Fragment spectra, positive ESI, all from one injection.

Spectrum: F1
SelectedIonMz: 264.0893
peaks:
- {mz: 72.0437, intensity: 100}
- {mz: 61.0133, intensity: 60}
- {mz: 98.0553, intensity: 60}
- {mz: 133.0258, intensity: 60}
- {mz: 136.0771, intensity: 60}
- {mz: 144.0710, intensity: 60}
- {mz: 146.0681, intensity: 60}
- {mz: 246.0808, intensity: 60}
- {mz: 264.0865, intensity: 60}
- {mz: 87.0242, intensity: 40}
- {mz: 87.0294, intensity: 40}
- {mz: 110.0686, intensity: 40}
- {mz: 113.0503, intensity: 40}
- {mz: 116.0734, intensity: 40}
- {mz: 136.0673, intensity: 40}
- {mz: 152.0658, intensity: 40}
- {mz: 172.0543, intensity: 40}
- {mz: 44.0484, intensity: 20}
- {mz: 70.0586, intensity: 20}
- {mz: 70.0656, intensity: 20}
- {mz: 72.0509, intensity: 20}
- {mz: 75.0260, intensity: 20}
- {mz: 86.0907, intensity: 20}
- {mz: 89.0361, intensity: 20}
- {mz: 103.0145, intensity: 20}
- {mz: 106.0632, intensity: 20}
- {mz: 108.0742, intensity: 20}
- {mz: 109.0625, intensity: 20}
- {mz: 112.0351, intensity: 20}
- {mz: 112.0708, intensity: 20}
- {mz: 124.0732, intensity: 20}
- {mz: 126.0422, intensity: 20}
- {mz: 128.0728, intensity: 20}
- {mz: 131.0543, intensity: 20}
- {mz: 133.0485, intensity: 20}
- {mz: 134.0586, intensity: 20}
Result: By mass alone: 72.0437 C3H6NO+, 70.0656 C4H8N+, 44.0484 C2H6N+. Possible markers: 70.0656 (proline immonium). RT = 6.5 min

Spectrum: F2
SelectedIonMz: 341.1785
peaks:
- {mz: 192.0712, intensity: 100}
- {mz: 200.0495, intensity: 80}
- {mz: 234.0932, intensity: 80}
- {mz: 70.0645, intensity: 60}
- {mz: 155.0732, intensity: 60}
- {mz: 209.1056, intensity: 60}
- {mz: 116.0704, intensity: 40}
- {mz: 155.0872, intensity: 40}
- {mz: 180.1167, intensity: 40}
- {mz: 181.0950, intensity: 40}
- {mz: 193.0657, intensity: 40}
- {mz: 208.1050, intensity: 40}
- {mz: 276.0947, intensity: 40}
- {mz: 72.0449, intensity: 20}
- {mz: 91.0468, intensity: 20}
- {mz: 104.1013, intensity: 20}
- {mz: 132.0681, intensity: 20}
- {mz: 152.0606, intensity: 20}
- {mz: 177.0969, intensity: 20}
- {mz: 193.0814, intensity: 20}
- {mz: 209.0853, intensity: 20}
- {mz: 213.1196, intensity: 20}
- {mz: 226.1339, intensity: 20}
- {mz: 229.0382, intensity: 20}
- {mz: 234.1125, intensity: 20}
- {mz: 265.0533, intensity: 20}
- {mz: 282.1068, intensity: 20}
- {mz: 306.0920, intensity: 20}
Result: By mass alone: 116.0704 C5H10NO2+, 72.0449 C3H6NO+, 70.0645 C4H8N+. Possible markers: 70.0645 (proline immonium). The spectrum may be mixed. RT = 6.5 min

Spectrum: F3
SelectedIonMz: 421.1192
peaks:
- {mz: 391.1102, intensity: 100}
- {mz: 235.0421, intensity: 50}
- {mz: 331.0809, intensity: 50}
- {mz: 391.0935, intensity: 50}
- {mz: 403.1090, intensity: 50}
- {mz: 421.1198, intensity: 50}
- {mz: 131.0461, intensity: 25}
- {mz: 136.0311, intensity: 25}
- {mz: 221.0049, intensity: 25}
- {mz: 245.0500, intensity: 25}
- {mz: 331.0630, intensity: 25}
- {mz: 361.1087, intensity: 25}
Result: Precursor loses H2O to 403.1090, CH2O to 391.1102. Tentative formulas, best first: C21H22N2NaO4S+ (score 0.09, explains 100%). RT = 6.5 min

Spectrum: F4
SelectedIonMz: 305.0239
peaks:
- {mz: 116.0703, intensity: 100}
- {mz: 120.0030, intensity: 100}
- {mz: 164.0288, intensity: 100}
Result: Tentatively n-monoacetylcystine, CC(=O)NC(CSSCC(N)C(=O)O)C(=O)O (C8H14N2O5S2, [M+Na]+). Likely class: Carboxylic acids and derivatives. Another ion of the same compound would help confirm this. Confidence 0.70. The spectrum may be mixed. RT = 6.6 min.
Annotated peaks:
  m/z 116.0703 C5H10NO2+ loss of C3H4NNaO3S2

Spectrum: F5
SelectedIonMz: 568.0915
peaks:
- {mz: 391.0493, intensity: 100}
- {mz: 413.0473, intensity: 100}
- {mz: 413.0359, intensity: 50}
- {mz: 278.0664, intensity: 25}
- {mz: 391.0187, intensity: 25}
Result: Tentative formulas, best first: C23H22NO16+ (score 0.17, explains 100%). The spectrum may be mixed. RT = 6.6 min

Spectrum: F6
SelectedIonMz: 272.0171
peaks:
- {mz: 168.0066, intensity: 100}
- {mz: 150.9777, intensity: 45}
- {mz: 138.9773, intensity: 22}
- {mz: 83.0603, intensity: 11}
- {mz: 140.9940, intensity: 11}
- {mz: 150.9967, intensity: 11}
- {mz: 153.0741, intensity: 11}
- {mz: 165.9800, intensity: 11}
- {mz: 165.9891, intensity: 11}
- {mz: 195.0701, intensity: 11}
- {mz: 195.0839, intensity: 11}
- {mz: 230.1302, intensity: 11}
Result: No annotation. RT = 6.6 min

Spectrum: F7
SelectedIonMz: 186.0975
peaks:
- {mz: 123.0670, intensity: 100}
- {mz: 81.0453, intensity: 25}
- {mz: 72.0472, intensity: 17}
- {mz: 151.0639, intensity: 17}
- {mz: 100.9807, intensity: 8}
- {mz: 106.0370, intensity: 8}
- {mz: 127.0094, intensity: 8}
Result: By mass alone: 81.0453 C4H5N2+. Tentative formulas, best first: C6H12N5O2+ (score 0.17, explains 56%). RT = 6.6 min

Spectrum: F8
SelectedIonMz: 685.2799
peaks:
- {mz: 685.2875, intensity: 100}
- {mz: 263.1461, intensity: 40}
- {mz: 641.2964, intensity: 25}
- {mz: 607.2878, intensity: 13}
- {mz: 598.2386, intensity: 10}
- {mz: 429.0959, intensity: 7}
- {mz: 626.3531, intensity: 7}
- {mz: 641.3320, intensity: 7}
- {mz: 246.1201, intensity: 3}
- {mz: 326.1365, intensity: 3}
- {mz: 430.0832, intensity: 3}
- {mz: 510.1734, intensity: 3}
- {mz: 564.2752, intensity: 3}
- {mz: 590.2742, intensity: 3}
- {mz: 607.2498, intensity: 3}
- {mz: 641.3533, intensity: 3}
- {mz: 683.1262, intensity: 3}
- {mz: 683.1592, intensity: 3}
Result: Tentative formulas, best first: C34H46NaO13+ (score 0.10, explains 76%). RT = 6.7 min

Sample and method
Species: Homo sapiens
Acquired on: ABI Sciex 6600 TripleTOF
Material: Cultured cells
Genotype: wild type
Strain: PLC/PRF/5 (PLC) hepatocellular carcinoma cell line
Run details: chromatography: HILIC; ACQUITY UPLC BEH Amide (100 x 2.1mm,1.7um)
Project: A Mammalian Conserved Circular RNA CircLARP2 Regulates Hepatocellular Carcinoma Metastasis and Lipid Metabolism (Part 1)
